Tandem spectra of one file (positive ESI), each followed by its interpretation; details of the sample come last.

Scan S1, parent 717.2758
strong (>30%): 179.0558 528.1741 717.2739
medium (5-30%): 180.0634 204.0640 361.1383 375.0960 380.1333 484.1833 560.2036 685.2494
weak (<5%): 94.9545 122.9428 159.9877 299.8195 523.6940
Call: C35H42N4NaO11+; most likely C35H42N4O11 as [M+Na]+. No structure assigned. RT = 2.7 min.
Assigned peaks: 180.0634: C7H11NNaO3+; 204.0640: C9H11NNaO3+; 685.2494: C34H38N4NaO10+; 717.2739: precursor
Possible structures for C35H42N4O11 [M+Na]+ (probability): 0.06 COC(=O)C1C(=O)c2c([nH]c(Cc3[nH]c(C=O)c(C)c3CCO)c2C)C1c1[nH]c(CC2NC(=O)C(C(O)CO)=C2C)c(C)c1CC(O)C(=O)O (in silico); 0.04 COC(=O)C1C(=O)c2c([nH]c(Cc3[nH]c(C=O)c(C)c3CCO)c2C)C1c1[nH]c(C(O)C2NC(=O)C(C(O)CO)=C2C)c(C)c1CCC(=O)O (in silico); 0.90 not listed

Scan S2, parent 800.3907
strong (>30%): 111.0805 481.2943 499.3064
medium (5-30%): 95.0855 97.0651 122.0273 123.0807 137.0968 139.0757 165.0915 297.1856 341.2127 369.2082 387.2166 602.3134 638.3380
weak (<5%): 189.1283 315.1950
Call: Best ion formula, uncertain: C39H62NO14S+. RT = 2.7 min.
Assigned peaks: 95.0855: C7H11+; 97.0651: C6H9O+; 111.0805: C7H11O+; 122.0273: C3H8NO2S+; 123.0807: C8H11O+; 137.0968: C9H13O+; 139.0757: C8H11O2+; 165.0915: C10H13O2+; 189.1283: C13H17O+; 297.1856: C20H25O2+; 315.1950: C20H27O3+; 481.2943: C30H41O5+

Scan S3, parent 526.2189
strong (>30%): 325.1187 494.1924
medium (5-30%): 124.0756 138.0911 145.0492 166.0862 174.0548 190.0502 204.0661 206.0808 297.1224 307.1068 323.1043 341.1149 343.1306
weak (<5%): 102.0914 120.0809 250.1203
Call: C27H32N3O8+; most likely C27H31N3O8 as [M+H]+. No structure assigned. RT = 2.7 min.
Assigned peaks: 102.0914: C5H12NO+; 120.0809: C8H10N+; 124.0756: C7H10NO+; 138.0911: C8H12NO+; 145.0492: C6H9O4+; 166.0862: C9H12NO2+; 174.0548: C10H8NO2+; 190.0502: C10H8NO3+; 204.0661: C11H10NO3+; 206.0808: C11H12NO3+; 297.1224: C17H17N2O3+; 307.1068: C18H15N2O3+; 323.1043: C18H15N2O4+; 325.1187: C18H17N2O4+; 341.1149: C18H17N2O5+; 343.1306: C18H19N2O5+; 494.1924: C26H28N3O7+

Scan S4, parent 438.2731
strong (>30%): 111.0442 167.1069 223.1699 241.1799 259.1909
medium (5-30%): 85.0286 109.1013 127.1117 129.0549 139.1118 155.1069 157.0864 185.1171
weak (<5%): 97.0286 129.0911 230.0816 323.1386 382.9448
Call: Small ions: 157.0864 C8H13O3+, 155.1069 C9H15O2+, 129.0549 C6H9O3+, 109.1013 C8H13+, 85.0286 C4H5O2+. Formula: undetermined. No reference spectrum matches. RT = 2.7 min

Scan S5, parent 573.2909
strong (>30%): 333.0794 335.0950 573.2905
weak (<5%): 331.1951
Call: C26H46NaO12+; most likely C26H46O12 as [M+Na]+. No structure assigned. A better scan would help confirm this. RT = 2.7 min.
Assigned peaks: 333.0794: C11H18NaO10+; 335.0950: C11H20NaO10+; 573.2905: precursor

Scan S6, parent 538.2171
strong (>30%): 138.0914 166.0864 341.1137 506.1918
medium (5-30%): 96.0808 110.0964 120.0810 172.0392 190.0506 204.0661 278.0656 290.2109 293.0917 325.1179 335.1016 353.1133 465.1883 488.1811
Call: C28H32N3O8+; most likely C28H31N3O8 as [M+H]+. No structure assigned. RT = 2.8 min.
Assigned peaks: 96.0808: C6H10N+; 110.0964: C7H12N+; 120.0810: C8H10N+; 138.0914: C8H12NO+; 166.0864: C9H12NO2+; 172.0392: C10H6NO2+; 190.0506: C10H8NO3+; 204.0661: C11H10NO3+; 278.0656: C13H12NO6+; 293.0917: C17H13N2O3+; 325.1179: C18H17N2O4+; 335.1016: C19H15N2O4+; 341.1137: C18H17N2O5+; 353.1133: C19H17N2O5+; 465.1883: C27H29O7+; 488.1811: C27H26N3O6+; 506.1918: C27H28N3O7+

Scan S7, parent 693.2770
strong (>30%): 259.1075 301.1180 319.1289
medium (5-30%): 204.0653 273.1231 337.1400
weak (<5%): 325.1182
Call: Best ion formula, uncertain: C35H41N4O11+. Class: Tetrapyrroles and derivatives. RT = 2.8 min.
Assigned peaks: 204.0653: C11H10NO3+; 259.1075: C14H15N2O3+; 273.1231: C15H17N2O3+; 301.1180: C16H17N2O4+; 319.1289: C16H19N2O5+; 337.1400: C16H21N2O6+

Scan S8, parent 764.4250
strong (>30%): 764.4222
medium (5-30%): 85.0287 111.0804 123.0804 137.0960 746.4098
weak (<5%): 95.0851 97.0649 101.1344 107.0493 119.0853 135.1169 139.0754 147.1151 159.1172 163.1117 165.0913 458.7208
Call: Small ions: 159.1172 C12H15+, 135.1169 C10H15+, 119.0853 C9H11+, 95.0851 C7H11+, 85.0287 C4H5O2+. Formula: undetermined. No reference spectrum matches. RT = 2.8 min

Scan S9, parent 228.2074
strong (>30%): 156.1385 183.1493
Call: Best ion formula, uncertain: C12H26N3O+. RT = 2.9 min.
Assigned peaks: 156.1385: C9H18NO+; 183.1493: C10H19N2O+

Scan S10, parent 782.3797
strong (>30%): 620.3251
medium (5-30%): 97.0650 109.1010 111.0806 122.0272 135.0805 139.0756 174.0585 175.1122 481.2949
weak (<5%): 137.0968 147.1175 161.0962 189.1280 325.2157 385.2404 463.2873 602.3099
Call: C39H60NO13S+; most likely C39H59NO13S as [M+H]+. No structure assigned. Class: Steroids and steroid derivatives. RT = 2.9 min.
Assigned peaks: 97.0650: C6H9O+; 109.1010: C8H13+; 111.0806: C7H11O+; 122.0272: C3H8NO2S+; 135.0805: C9H11O+; 139.0756: C8H11O2+; 161.0962: C11H13O+; 174.0585: C7H12NO2S+; 175.1122: C12H15O+; 325.2157: C22H29O2+; 481.2949: C30H41O5+; 602.3099: C36H44NO7+; 620.3251: C33H50NO8S+

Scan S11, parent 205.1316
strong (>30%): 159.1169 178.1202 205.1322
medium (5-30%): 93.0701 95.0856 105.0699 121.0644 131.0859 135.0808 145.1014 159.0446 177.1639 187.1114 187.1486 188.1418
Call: Best ion formula, uncertain: C10H18N2NaO+. RT = 2.9 min.
Assigned peaks: 93.0701: C7H9+; 95.0856: C7H11+; 105.0699: C8H9+; 121.0644: C8H9O+; 131.0859: C10H11+; 135.0808: C9H11O+; 178.1202: C9H17NNaO+; 205.1322: precursor

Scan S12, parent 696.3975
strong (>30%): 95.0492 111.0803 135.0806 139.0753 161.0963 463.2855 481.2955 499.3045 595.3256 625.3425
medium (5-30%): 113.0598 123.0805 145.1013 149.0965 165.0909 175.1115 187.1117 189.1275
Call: Composition C36H58NO12+; not identified further. Class: Steroids and steroid derivatives. RT = 2.9 min.
Assigned peaks: 95.0492: C6H7O+; 111.0803: C7H11O+; 113.0598: C6H9O2+; 123.0805: C8H11O+; 135.0806: C9H11O+; 139.0753: C8H11O2+; 145.1013: C11H13+; 149.0965: C10H13O+; 161.0963: C11H13O+; 165.0909: C10H13O2+; 175.1115: C12H15O+; 187.1117: C13H15O+; 189.1275: C13H17O+; 499.3045: C30H43O6+; 595.3256: C35H47O8+; 625.3425: C32H51NO11+•

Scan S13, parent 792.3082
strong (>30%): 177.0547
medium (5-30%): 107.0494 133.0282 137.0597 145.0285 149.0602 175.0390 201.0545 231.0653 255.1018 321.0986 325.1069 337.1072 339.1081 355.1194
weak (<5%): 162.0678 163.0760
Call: Best ion formula, uncertain: C38H50NO17+. This ion alone may not settle the call. RT = 2.9 min.
Assigned peaks: 107.0494: C7H7O+; 133.0282: C8H5O2+; 137.0597: C8H9O2+; 145.0285: C9H5O2+; 149.0602: C9H9O2+; 163.0760: C10H11O2+; 175.0390: C10H7O3+; 177.0547: C10H9O3+; 201.0545: C12H9O3+; 231.0653: C13H11O4+; 255.1018: C16H15O3+; 321.0986: C16H17O7+; 325.1069: C19H17O5+; 337.1072: C20H17O5+; 339.1081: C16H19O8+; 355.1194: C20H19O6+

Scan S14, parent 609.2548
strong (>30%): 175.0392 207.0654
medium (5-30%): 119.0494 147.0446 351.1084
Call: C30H41O13+; most likely C30H40O13 as [M+H]+. No structure assigned. RT = 2.9 min.
Assigned peaks: 119.0494: C8H7O+; 147.0446: C9H7O2+; 175.0392: C10H7O3+; 207.0654: C11H11O4+; 351.1084: C17H19O8+

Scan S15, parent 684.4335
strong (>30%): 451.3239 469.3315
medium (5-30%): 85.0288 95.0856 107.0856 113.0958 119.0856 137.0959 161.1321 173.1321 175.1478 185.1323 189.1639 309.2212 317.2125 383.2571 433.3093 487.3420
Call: C36H62NO11+; most likely C36H58O11 as [M+NH4]+. No structure assigned. Much of the strong signal is not assigned to this ion. RT = 2.9 min

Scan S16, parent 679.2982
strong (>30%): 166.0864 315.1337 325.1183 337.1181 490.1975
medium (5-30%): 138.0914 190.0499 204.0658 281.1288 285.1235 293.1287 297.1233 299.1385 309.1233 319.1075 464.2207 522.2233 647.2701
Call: Tentatively Hv-NCC-1, COC(=O)C1C(=O)c2c([nH]c(Cc3[nH]c(C=O)c(C)c3CCO)c2C)C1c1[nH]c(CC2NC(=O)C(C(O)CO)=C2C)c(C)c1CCC(=O)O (C35H42N4O10, [M+H]+). Class: Tetrapyrroles and derivatives. RT = 3.0 min.
Assigned peaks: 138.0914: C8H12NO+; 166.0864: C9H12NO2+; 190.0499: C10H8NO3+; 204.0658: C11H10NO3+; 281.1288: C17H17N2O2+; 285.1235: C16H17N2O3+; 293.1287: C18H17N2O2+; 297.1233: C17H17N2O3+; 299.1385: C17H19N2O3+; 309.1233: C18H17N2O3+; 315.1337: C17H19N2O4+; 319.1075: C19H15N2O3+; 325.1183: C18H17N2O4+; 337.1181: C19H17N2O4+; 490.1975: C27H28N3O6+; 522.2233: C28H32N3O7+; 647.2701: C34H39N4O9+
Possible structures for C35H42N4O10 [M+H]+ (probability): 0.55 Hv-NCC-1, COC(=O)C1C(=O)c2c([nH]c(Cc3[nH]c(C=O)c(C)c3CCO)c2C)C1c1[nH]c(CC2NC(=O)C(C(O)CO)=C2C)c(C)c1CCC(=O)O; 0.45 not listed

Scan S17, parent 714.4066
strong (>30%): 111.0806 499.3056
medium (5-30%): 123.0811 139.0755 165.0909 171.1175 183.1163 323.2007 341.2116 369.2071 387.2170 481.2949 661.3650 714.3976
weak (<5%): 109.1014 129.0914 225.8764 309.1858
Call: C36H60NO13+; most likely C36H56O13 as [M+NH4]+. No structure assigned. Much of the strong signal is not assigned to this ion. RT = 3.0 min

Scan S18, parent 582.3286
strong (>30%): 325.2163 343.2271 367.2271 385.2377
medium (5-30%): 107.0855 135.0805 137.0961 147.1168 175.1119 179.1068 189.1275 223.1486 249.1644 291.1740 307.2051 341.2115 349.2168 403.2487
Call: Tentatively CC(=O)C1C(O)CC2(C)C3CC=C4C(CC(OC5OC(CO)C(O)C(O)C5O)C(=O)C4(C)C)C3(C)C(=O)CC12C or a related isomer (C30H44O10, [M+NH4]+). Class: Steroids and steroid derivatives. RT = 3.0 min.
Assigned peaks: 107.0855: C8H11+; 135.0805: C9H11O+; 137.0961: C9H13O+; 147.1168: C11H15+; 175.1119: C12H15O+; 179.1068: C11H15O2+; 189.1275: C13H17O+; 223.1486: C17H19+; 249.1644: C19H21+; 291.1740: C21H23O+; 307.2051: C22H27O+; 325.2163: C22H29O2+; 341.2115: C22H29O3+; 343.2271: C22H31O3+; 385.2377: C24H33O4+; 403.2487: C24H35O5+
Possible structures for C30H44O10 [M+NH4]+ (probability): 0.39 CC(=O)C1C(O)CC2(C)C3CC=C4C(CC(OC5OC(CO)C(O)C(O)C5O)C(=O)C4(C)C)C3(C)C(=O)CC12C; 0.61 not listed

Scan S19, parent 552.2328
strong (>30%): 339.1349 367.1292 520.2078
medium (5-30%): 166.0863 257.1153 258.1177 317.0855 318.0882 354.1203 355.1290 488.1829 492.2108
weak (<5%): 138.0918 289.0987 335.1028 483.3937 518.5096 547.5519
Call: C29H34N3O8+; most likely C29H33N3O8 as [M+H]+. No structure assigned. Class: Tetrapyrroles and derivatives. A better scan would help confirm this. RT = 3.0 min.
Assigned peaks: 138.0918: C8H12NO+; 166.0863: C9H12NO2+; 257.1153: C14H15N3O2+•; 258.1177: C8H20NO8+; 289.0987: C18H13N2O2+; 317.0855: C11H15N3O8+•; 318.0882: C18H12N3O3+; 335.1028: C19H15N2O4+; 339.1349: C19H19N2O4+; 354.1203: C16H20NO8+; 355.1290: C19H19N2O5+; 367.1292: C20H19N2O5+; 488.1829: C27H26N3O6+; 492.2108: C27H30N3O6+; 520.2078: C28H30N3O7+

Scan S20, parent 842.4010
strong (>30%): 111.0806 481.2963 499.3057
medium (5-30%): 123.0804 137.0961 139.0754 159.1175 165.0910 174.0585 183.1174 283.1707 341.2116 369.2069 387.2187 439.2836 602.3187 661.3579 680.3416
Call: Best ion formula, uncertain: C41H64NO15S+. RT = 3.0 min.
Assigned peaks: 111.0806: C7H11O+; 123.0804: C8H11O+; 137.0961: C9H13O+; 139.0754: C8H11O2+; 159.1175: C12H15+; 165.0910: C10H13O2+; 174.0585: C7H12NO2S+; 183.1174: C14H15+; 283.1707: C19H23O2+; 341.2116: C22H29O3+; 369.2069: C23H29O4+; 439.2836: C28H39O4+; 499.3057: C30H43O6+; 680.3416: C38H50NO10+

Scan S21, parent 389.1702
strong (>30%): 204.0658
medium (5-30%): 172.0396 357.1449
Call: C20H25N2O6+; most likely C20H24N2O6 as [M+H]+. No structure assigned. RT = 3.0 min.
Assigned peaks: 172.0396: C10H6NO2+; 204.0658: C11H10NO3+; 357.1449: C19H21N2O5+

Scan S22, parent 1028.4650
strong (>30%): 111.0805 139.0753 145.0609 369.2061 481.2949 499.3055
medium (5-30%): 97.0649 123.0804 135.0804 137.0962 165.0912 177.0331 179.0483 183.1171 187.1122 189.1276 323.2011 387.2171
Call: C48H74N3O19S+; most likely C48H73N3O19S as [M+H]+. No structure assigned. Class: Steroids and steroid derivatives. RT = 3.0 min.
Assigned peaks: 97.0649: C6H9O+; 111.0805: C7H11O+; 123.0804: C8H11O+; 135.0804: C9H11O+; 137.0962: C9H13O+; 139.0753: C8H11O2+; 145.0609: C5H9N2O3+; 165.0912: C10H13O2+; 183.1171: C14H15+; 187.1122: C13H15O+; 189.1276: C13H17O+

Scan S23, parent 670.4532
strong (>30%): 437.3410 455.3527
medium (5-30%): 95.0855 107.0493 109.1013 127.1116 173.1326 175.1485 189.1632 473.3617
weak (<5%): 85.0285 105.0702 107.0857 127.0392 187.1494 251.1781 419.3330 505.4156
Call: C36H64NO10+; most likely C36H60O10 as [M+NH4]+. No structure assigned. Much of the strong signal is not assigned to this ion. RT = 3.1 min

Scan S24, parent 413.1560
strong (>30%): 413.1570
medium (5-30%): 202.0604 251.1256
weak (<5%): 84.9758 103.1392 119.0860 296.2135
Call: Best ion formula, uncertain: C21H26NaO7+. RT = 3.1 min.
Assigned peaks: 119.0860: C9H11+; 202.0604: C10H11NaO3+•; 251.1256: C12H20NaO4+; 413.1570: precursor
Possible structures for C21H26O7 [M+Na]+ (probability): 0.16 CC=Cc1cc(O)c(OC(C)C(O)c2cc(OC)c(O)c(OC)c2)c(OC)c1; 0.84 not listed

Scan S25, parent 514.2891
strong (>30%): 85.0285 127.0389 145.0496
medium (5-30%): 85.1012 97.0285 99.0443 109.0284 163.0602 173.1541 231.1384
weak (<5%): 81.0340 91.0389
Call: Small ions: 173.1541 C10H21O2+, 99.0443 C5H7O2+, 85.1012 C6H13+, 85.0285 C4H5O2+. Formula: undetermined. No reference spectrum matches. RT = 3.1 min

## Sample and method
Species: Cucumis melo
Acquired on: Q Exactive
Treatment: uninoculated control
Material: root
Project: bacterized plants
